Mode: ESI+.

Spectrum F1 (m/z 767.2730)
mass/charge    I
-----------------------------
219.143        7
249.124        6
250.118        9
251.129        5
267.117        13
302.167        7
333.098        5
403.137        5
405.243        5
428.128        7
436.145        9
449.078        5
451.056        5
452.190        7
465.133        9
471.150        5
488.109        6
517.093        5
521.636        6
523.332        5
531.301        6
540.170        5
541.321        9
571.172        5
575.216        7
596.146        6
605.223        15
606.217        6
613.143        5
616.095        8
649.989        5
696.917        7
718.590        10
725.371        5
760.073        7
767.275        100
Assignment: Tentative composition C34H48NaO18+. (p = 0.53). Eluted at 2.3 min.
Annotated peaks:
  251.129 C14H19O4+
  449.078 C13H21O17+
  517.093 C22H22NaO13+
  571.172 C27H32NaO12+ (C7H16O6 lost)
  613.143 C26H29O17+ (C8H19NaO lost)
  767.275 C34H48NaO18+ precursor

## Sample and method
Sample origin: Homo sapiens
Instrument: maXis
Study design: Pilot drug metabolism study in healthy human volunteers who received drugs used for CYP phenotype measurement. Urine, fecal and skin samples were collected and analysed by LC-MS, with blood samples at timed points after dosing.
This injection: material: skin; clinical group: healthy
Dataset: DrugMetabolism
